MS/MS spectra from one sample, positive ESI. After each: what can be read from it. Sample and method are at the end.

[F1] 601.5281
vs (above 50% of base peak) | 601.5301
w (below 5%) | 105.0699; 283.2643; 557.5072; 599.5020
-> Reads as inorganic or metal-containing ion. A better scan would help confirm this. Observed at 10.0 min.

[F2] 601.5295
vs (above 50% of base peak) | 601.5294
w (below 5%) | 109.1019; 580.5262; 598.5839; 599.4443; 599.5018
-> Reads as inorganic or metal-containing ion. A better scan would help confirm this. Observed at 10.1 min.

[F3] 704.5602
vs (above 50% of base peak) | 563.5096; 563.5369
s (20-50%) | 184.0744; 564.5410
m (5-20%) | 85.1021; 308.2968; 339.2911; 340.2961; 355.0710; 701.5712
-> Ion formula probably C39H79NO7P+. Observed at 10.1 min.

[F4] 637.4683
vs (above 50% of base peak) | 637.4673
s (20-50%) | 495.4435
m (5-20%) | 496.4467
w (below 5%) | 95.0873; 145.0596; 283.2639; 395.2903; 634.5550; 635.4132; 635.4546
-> Ion formula probably C33H67NO8P+. What was isolated is the M+1 isotope of that ion. Observed at 10.1 min.

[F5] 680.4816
vs (above 50% of base peak) | 495.2669 [C30H40O4P+ (loss of C12H27N)]; 551.3306 [C34H48O4P+ (loss of C8H19N)]; 607.3909 [C38H56O4P+ (loss of C4H11N)]; 663.4536 [C42H64O4P+ (loss of NH3)]
s (20-50%) | 439.2037 [C26H32O4P+]; 496.2709; 552.3362; 608.3939
m (5-20%) | 664.4594; 677.4579
-> [M+NH4]+ of C42H63O4P, probably Tris(2,4-di-tert-butylphenyl)phosphate, CC(C)(C)c1ccc(OP(=O)(Oc2ccc(C(C)(C)C)cc2C(C)(C)C)Oc2ccc(C(C)(C)C)cc2C(C)(C)C)c(C(C)(C)C)c1. Likely class: Organic phosphoric acids and derivatives. Observed at 11.1 min.
Possible structures for C42H63O4P [M+NH4]+ (probability): Tris(2,4-di-tert-butylphenyl)phosphate, CC(C)(C)c1ccc(OP(=O)(Oc2ccc(C(C)(C)C)cc2C(C)(C)C)Oc2ccc(C(C)(C)C)cc2C(C)(C)C)c(C(C)(C)C)c1 (80%); something else (20%)

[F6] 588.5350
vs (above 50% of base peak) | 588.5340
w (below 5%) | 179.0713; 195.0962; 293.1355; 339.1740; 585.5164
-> Ion formula probably C38H70NO3+. A better scan would help confirm this. Observed at 11.4 min.

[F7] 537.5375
vs (above 50% of base peak) | 282.2807 [C18H36NO+]
s (20-50%) | 283.2836; 299.3069 [C18H39N2O+]
m (5-20%) | 281.2967 [C18H37N2+]; 300.3104
w (below 5%) | 284.2853; 537.5343 [precursor]
-> [M+H]+ of C34H68N2O2; a weak lead is N-[2-(hexadecanoylamino)ethyl]hexadecanamide, CCCCCCCCCCCCCCCC(=O)NCCNC(=O)CCCCCCCCCCCCCCC or something close to it. Likely class: Fatty Acyls. Observed at 11.5 min.
Possible structures for C34H68N2O2 [M+H]+ (probability): N-[2-(hexadecanoylamino)ethyl]hexadecanamide, CCCCCCCCCCCCCCCC(=O)NCCNC(=O)CCCCCCCCCCCCCCC (68%); something else (32%)

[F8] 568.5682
vs (above 50% of base peak) | 284.2960 [C18H38NO+]; 550.5551
s (20-50%) | 266.2855 [C18H36N+]; 551.5574
m (5-20%) | 267.2889; 282.2804 [C18H36NO+]; 285.2998; 300.2899 [C18H38NO2+]; 310.3086; 566.6206
-> Ion formula probably C36H74NO3+. A better scan would help confirm this. Observed at 11.8 min.

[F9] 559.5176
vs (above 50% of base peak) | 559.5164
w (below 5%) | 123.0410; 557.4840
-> Ion formula probably C34H68N2NaO2+. Another ion of the same compound would help confirm this. Observed at 12.0 min.

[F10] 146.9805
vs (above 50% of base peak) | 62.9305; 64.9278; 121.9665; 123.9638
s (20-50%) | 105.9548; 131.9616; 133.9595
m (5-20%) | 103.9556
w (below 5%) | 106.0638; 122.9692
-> Reads as inorganic or metal-containing ion. Observed at 12.1 min.

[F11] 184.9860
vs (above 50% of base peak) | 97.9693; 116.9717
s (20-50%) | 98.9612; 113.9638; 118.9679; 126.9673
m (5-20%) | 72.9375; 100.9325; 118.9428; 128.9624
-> Reads as inorganic or metal-containing ion. Observed at 12.3 min.

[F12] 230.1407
vs (above 50% of base peak) | 124.0872 [C6H10N3+ (loss of C6H6N2)]; 230.1395 [precursor]
s (20-50%) | 84.9607; 107.0616 [C6H7N2+ (loss of C6H9N3)]; 148.0868 [C8H10N3+ (loss of C4H6N2)]; 149.0827 [C7H9N4+ (loss of C5H7N)]
m (5-20%) | 118.9671; 146.9056; 174.9026; 192.9110
-> Ion formula probably C12H16N5+. A better scan would help confirm this. Observed at 12.3 min.

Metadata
Sample origin: Homo sapiens
MS platform: maXis
Time: time point 1
Extract: methanol
Material: saliva
Treatment: before tooth brushing
Title: SEED - Saliva Metabolomics
Accession: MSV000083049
